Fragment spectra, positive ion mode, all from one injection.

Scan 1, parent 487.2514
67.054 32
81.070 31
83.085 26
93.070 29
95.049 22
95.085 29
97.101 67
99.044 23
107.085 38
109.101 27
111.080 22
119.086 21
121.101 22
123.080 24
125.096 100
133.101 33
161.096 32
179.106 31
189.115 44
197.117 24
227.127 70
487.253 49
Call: Best ion formula, uncertain: C24H39O10+. Retention time: 224 s.
Annotated peaks: 487.253: C24H39O10+ precursor; 227.127: C12H19O4+; 197.117: C11H17O3+; 179.106: C11H15O2+; 161.096: C11H13O+; 133.101: C10H13+; 119.086: C9H11+; 111.080: C7H11O+; 109.101: C8H13+; 107.085: C8H11+; 99.044: C5H7O2+; 97.101: C7H13+; 95.085: C7H11+; 95.049: C6H7O+; 93.070: C7H9+; 83.085: C6H11+; 81.070: C6H9+; 67.054: C5H7+

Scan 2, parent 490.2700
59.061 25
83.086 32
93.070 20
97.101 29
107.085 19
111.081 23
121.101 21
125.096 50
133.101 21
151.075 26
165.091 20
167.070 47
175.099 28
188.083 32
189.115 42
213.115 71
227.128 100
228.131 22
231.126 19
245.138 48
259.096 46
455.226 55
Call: By mass alone: 133.101 C10H13+, 107.085 C8H11+, 97.101 C7H13+, 93.070 C7H9+, 83.086 C6H11+, 59.061 C2H7N2+. No formula scored well. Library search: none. Retention time: 234 s.

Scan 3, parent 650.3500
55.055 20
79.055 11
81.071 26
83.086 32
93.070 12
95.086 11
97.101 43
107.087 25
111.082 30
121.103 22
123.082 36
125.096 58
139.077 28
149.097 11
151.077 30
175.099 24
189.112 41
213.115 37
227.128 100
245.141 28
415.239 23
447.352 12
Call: By mass alone: 111.082 C7H11O+, 107.087 C8H11+, 97.101 C7H13+, 95.086 C7H11+, 93.070 C7H9+, 83.086 C6H11+, 81.071 C6H9+, 79.055 C6H7+, 55.055 C4H7+. No formula scored well. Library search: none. Retention time: 247 s.

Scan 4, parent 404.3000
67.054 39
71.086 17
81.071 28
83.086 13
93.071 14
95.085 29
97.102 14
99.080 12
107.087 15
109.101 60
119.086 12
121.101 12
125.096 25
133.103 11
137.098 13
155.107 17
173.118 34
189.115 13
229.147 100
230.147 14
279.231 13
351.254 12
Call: Likely formula C21H38O6 ([M+NH4]+, ion C21H42NO6+). Retention time: 265 s.
Annotated peaks: 351.254: C21H35O4+ loss of 2 H2O + NH3; 279.231: C18H31O2+ loss of C3H11NO4; 173.118: C9H17O3+; 155.107: C9H15O2+; 119.086: C9H11+; 109.101: C8H13+; 107.087: C8H11+; 99.080: C6H11O+; 97.102: C7H13+; 95.085: C7H11+; 93.071: C7H9+; 83.086: C6H11+; 81.071: C6H9+; 71.086: C5H11+; 67.054: C5H7+

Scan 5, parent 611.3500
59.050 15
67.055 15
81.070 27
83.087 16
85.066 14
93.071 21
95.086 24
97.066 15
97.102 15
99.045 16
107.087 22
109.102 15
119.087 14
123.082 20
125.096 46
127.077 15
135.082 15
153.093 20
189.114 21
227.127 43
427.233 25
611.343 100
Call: By mass alone: 127.077 C7H11O2+, 119.087 C9H11+, 109.102 C8H13+, 107.087 C8H11+, 99.045 C5H7O2+, 97.102 C7H13+, 97.066 C6H9O+, 95.086 C7H11+, 93.071 C7H9+, 85.066 C5H9O+, 83.087 C6H11+, 81.070 C6H9+, 67.055 C5H7+, 59.050 C3H7O+. No formula scored well. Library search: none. Retention time: 275 s.

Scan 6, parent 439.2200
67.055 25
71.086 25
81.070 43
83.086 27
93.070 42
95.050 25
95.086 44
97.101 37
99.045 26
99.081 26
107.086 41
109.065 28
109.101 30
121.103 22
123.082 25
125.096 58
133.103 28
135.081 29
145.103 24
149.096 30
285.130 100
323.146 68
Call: By mass alone: 109.101 C8H13+, 107.086 C8H11+, 99.045 C5H7O2+, 97.101 C7H13+, 95.086 C7H11+, 95.050 C6H7O+, 93.070 C7H9+, 83.086 C6H11+, 81.070 C6H9+, 71.086 C5H11+, 67.055 C5H7+. No formula scored well. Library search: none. Retention time: 278 s.

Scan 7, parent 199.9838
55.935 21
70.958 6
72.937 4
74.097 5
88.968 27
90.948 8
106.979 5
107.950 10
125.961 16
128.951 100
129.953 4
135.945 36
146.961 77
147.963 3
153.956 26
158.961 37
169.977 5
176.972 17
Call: Reads as inorganic or metal-containing ion. Retention time: 280 s.

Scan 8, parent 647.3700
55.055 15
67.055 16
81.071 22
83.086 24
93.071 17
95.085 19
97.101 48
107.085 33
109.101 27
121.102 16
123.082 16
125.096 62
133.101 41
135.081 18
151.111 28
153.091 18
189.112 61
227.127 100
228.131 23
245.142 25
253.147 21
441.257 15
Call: By mass alone: 133.101 C10H13+, 109.101 C8H13+, 107.085 C8H11+, 97.101 C7H13+, 95.085 C7H11+, 93.071 C7H9+, 83.086 C6H11+, 81.071 C6H9+, 67.055 C5H7+, 55.055 C4H7+. No formula scored well. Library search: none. Retention time: 280 s.

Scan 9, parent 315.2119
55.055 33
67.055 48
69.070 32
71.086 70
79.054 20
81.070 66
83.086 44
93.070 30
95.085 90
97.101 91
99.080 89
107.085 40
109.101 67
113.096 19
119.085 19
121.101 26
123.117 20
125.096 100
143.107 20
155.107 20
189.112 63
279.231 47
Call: By mass alone: 123.117 C9H15+, 119.085 C9H11+, 109.101 C8H13+, 107.085 C8H11+, 97.101 C7H13+, 95.085 C7H11+, 93.070 C7H9+, 83.086 C6H11+, 81.070 C6H9+, 79.054 C6H7+, 71.086 C5H11+, 69.070 C5H9+, 67.055 C5H7+, 55.055 C4H7+. No formula scored well. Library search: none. Retention time: 281 s.

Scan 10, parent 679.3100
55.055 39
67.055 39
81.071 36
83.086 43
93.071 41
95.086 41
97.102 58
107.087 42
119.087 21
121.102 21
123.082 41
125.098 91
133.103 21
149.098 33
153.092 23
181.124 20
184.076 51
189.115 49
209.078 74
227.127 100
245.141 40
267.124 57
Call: By mass alone: 107.087 C8H11+, 97.102 C7H13+, 95.086 C7H11+, 93.071 C7H9+, 83.086 C6H11+, 81.071 C6H9+, 67.055 C5H7+, 55.055 C4H7+. No formula scored well. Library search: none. Retention time: 283 s.

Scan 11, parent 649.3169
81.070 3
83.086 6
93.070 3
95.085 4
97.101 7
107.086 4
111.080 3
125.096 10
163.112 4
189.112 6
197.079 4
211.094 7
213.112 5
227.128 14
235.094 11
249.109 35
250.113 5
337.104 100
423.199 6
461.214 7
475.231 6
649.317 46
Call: By mass alone: 97.101 C7H13+, 83.086 C6H11+. Candidate ion formulas, none certain: C29H49N2O14+ 0.09. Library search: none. Retention time: 294 s.

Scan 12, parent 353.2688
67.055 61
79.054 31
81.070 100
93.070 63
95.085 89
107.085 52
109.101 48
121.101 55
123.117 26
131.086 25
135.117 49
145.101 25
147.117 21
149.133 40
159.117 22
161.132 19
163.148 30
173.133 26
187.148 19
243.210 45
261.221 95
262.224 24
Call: A weak lead: MG 18:3, C21H36O4, [M+H]+. Retention time: 297 s.
Annotated peaks: 261.221: C18H29O+ loss of C3H8O3; 243.210: C18H27+ loss of C3H10O4; 187.148: C14H19+ loss of C7H18O4; 173.133: C13H17+ loss of C8H20O4; 163.148: C12H19+ loss of C9H18O4; 161.132: C12H17+ loss of C9H20O4; 159.117: C12H15+ loss of C9H22O4; 149.133: C11H17+; 147.117: C11H15+; 145.101: C11H13+; 135.117: C10H15+; 131.086: C10H11+; 123.117: C9H15+; 109.101: C8H13+; 107.085: C8H11+; 95.085: C7H11+; 93.070: C7H9+; 81.070: C6H9+; 79.054: C6H7+; 67.055: C5H7+

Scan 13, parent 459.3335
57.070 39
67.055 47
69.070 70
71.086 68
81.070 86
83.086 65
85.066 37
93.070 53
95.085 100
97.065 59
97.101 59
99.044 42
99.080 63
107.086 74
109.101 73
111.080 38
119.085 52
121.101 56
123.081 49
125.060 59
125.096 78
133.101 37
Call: By mass alone: 133.101 C10H13+, 119.085 C9H11+, 109.101 C8H13+, 107.086 C8H11+, 97.101 C7H13+, 95.085 C7H11+, 93.070 C7H9+, 85.066 C5H9O+, 83.086 C6H11+, 81.070 C6H9+, 71.086 C5H11+, 69.070 C5H9+, 67.055 C5H7+, 57.070 C4H9+. Candidate ion formulas, none certain: C25H47O7+ 0.25. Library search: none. Retention time: 304 s.

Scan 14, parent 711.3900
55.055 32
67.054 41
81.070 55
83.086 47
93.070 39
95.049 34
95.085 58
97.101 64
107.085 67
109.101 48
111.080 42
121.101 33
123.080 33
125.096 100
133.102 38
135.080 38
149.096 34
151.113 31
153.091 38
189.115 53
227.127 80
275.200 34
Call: By mass alone: 133.102 C10H13+, 109.101 C8H13+, 107.085 C8H11+, 97.101 C7H13+, 95.085 C7H11+, 93.070 C7H9+, 83.086 C6H11+, 81.070 C6H9+, 67.054 C5H7+, 55.055 C4H7+. Candidate ion formulas, none certain: C44H55O8+ 0.16. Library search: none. Retention time: 305 s.

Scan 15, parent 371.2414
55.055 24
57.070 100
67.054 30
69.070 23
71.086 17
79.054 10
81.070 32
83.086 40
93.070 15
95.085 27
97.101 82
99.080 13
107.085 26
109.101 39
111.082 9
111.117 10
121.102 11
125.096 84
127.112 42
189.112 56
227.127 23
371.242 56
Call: Best ion formula, uncertain: C20H35O6+. Retention time: 316 s.
Annotated peaks: 371.242: C20H35O6+ precursor; 227.127: C12H19O4+ loss of C8H16O2; 189.112: C9H17O4+ loss of C11H18O2; 127.112: C8H15O+; 111.117: C8H15+; 111.082: C7H11O+; 109.101: C8H13+; 107.085: C8H11+; 99.080: C6H11O+; 97.101: C7H13+; 95.085: C7H11+; 93.070: C7H9+; 83.086: C6H11+; 81.070: C6H9+; 79.054: C6H7+; 71.086: C5H11+; 69.070: C5H9+; 67.054: C5H7+; 57.070: C4H9+; 55.055: C4H7+

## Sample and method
Species: Homo sapiens
MS platform: Q Exactive
Preparation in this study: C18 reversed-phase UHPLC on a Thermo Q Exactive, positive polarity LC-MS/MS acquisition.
Sample: method: C18 RP-UHPLC, positive mode, Q Exactive; material: feces
Title: ONR HumanStudy
Keywords: Sleep
Accession: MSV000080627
